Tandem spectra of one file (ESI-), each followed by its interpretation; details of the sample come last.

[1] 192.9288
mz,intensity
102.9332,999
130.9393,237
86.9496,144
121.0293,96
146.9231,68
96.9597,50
Reads as inorganic or metal-containing ion. The spectrum may be mixed. Retention 8.7 min. Collision energy 35.

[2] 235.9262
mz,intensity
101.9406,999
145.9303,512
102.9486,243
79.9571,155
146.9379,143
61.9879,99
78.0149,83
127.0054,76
Reads as inorganic or metal-containing ion. Retention 8.7 min. Collision energy 35.

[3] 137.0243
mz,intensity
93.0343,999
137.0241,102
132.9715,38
Ion C7H5O3-, likely [M-H]- of C7H6O3; structure open. This scan alone may not settle the call. Retention 8.7 min. Collision energy 35.
Annotated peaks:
m/z 137.0241 C7H5O3- (precursor)
m/z 93.0343 C6H5O- loss of CO2
Structure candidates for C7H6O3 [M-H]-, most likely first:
0.32 Salicylic acid, O=C(O)c1ccccc1O
0.08 4-Hydroxybenzoic acid, O=C(O)c1ccc(O)cc1
0.03 3-(furan-3-yl)prop-2-enoic acid, O=C(O)C=Cc1ccoc1
0.57 other

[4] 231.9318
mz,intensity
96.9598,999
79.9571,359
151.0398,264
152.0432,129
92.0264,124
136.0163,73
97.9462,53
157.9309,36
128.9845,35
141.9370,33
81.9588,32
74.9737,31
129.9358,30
Reads as inorganic or metal-containing ion. This scan alone may not settle the call. The spectrum may be mixed. Retention 8.7 min. Collision energy 35.

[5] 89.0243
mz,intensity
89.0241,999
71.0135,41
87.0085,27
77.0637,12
Ion C3H5O3-, likely [M-H]- of C3H6O3; structure open. Retention 8.8 min. Collision energy 35.
Annotated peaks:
m/z 89.0241 C3H5O3- (precursor)
m/z 71.0135 C3H3O2- loss of H2O
Structure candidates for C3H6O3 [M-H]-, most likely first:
0.13 1,1-dihydroxypropan-2-one, CC(=O)C(O)O
0.07 Dihydroxyacetone, O=C(CO)CO
0.80 other

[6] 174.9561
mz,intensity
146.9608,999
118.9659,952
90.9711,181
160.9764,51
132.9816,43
Probably not a sample metabolite as such: calcium adduct ion, CaC3H3O6-. Retention 8.8 min. Collision energy 35.

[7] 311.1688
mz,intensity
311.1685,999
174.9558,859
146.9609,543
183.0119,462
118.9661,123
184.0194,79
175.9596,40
Ion formula C17H27O3S-; adduct and structure open. This scan alone may not settle the call. Much of the strong signal is not assigned to this ion. Retention 8.8 min. Collision energy 35.

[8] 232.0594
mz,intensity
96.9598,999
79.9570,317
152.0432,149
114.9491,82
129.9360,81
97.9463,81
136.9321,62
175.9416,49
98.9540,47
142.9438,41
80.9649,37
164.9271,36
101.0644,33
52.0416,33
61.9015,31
Reads as inorganic or metal-containing ion. The spectrum may be mixed. Retention 8.8 min. Collision energy 35.

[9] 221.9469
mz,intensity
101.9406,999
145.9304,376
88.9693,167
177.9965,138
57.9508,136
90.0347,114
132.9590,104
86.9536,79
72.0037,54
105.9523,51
Reads as inorganic or metal-containing ion. Retention 8.8 min. Collision energy 35.

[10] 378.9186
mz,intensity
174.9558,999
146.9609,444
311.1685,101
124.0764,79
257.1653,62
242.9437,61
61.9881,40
Reads as inorganic or metal-containing ion. Retention 8.8 min. Collision energy 35.

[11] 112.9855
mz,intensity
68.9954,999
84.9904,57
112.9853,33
Likely Trifluoroacetic acid, O=C(O)C(F)(F)F (C2HF3O2, [M-H]-). Likely class: Carboxylic acids and derivatives. Retention 8.8 min. Collision energy 35.
Annotated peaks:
m/z 112.9853 C2F3O2- (precursor)
m/z 84.9904 CF3O- loss of CO
m/z 68.9954 CF3- loss of CO2
Structure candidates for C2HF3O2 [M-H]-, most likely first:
0.81 Trifluoroacetic acid, O=C(O)C(F)(F)F
0.19 other

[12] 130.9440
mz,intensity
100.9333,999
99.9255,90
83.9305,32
Reads as inorganic or metal-containing ion. Retention 8.8 min. Collision energy 35.

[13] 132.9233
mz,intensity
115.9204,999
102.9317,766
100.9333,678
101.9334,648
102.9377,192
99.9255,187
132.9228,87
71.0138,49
Reads as inorganic or metal-containing ion. Retention 8.8 min. Collision energy 35.

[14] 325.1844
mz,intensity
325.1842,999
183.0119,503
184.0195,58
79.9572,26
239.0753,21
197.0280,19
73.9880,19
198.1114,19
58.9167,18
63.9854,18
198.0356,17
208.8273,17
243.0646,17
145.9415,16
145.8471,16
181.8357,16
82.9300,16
[M-H]- of C18H30O3S; a weak lead is 4-dodecan-6-ylbenzenesulfonic acid, CCCCCCC(CCCCC)c1ccc(S(=O)(=O)O)cc1 or something close to it. Likely class: Benzene and substituted derivatives. Retention 8.8 min. Collision energy 35.
Annotated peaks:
m/z 325.1842 C18H29O3S- (precursor)
m/z 184.0195 C8H8O3S-•
m/z 183.0119 C8H7O3S-
Structure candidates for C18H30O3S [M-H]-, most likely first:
0.30 4-dodecan-3-ylbenzenesulfonic acid, CCCCCCCCCC(CC)c1ccc(S(=O)(=O)O)cc1
0.09 4-dodecan-2-ylbenzenesulfonic acid, CCCCCCCCCCC(C)c1ccc(S(=O)(=O)O)cc1
0.03 4-dodecan-6-ylbenzenesulfonic acid, CCCCCCC(CCCCC)c1ccc(S(=O)(=O)O)cc1
0.03 4-(4,6,8-trimethylnonan-3-yl)benzenesulfonic acid, CCC(c1ccc(S(=O)(=O)O)cc1)C(C)CC(C)CC(C)C
0.55 other

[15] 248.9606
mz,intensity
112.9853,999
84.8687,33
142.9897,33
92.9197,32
Reads as inorganic or metal-containing ion. Retention 8.8 min. Collision energy 35.

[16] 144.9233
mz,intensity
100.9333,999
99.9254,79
Reads as inorganic or metal-containing ion. Retention 8.8 min. Collision energy 35.

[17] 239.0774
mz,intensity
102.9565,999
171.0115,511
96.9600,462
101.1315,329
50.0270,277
Ion formula probably C8H15O8-. This scan alone may not settle the call. Much of the strong signal is not assigned to this ion. Retention 8.8 min. Collision energy 35.

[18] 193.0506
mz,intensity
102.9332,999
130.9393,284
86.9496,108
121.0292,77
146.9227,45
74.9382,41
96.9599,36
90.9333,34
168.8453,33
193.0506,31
Ion formula probably C10H9O4-. Much of the strong signal is not assigned to this ion. The spectrum may be mixed. Retention 8.8 min. Collision energy 35.

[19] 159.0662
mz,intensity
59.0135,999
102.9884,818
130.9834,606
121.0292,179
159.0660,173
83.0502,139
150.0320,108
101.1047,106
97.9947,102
Ion formula probably C7H11O4-. Much of the strong signal is not assigned to this ion. The spectrum may be mixed. Retention 8.8 min. Collision energy 35.

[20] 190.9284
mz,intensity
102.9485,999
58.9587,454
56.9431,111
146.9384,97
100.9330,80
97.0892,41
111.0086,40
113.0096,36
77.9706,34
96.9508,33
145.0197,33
Reads as inorganic or metal-containing ion. Retention 8.8 min. Collision energy 35.

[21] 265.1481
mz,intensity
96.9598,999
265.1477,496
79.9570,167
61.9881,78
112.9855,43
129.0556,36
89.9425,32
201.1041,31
[M-H]- of C12H26O4S; probably Dodecyl sulfate, CCCCCCCCCCCCOS(=O)(=O)O or a near isomer. Likely class: Organic sulfuric acids and derivatives. Retention 8.8 min. Collision energy 35.
Annotated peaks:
m/z 265.1477 C12H25O4S- (precursor)
m/z 96.9598 HO4S-
Structure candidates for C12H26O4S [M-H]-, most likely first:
0.72 Dodecyl sulfate, CCCCCCCCCCCCOS(=O)(=O)O
0.28 other

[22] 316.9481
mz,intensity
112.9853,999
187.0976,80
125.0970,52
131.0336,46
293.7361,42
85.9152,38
Reads as inorganic or metal-containing ion. This scan alone may not settle the call. Retention 8.8 min. Collision energy 35.

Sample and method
Sample origin: Homo sapiens
Acquired on: Thermo Fusion Tribrid Orbitrap
This injection: treatment: before FMT-AID; material: colon biopsy; clinical group: ulcerative colitis; factor: Pre-FMT; sample source: Biopsy; chromatography: Reversed phase; ACQUITY UPLC CSH C18 (100 x 1 mm, 1.7 um)
Dataset: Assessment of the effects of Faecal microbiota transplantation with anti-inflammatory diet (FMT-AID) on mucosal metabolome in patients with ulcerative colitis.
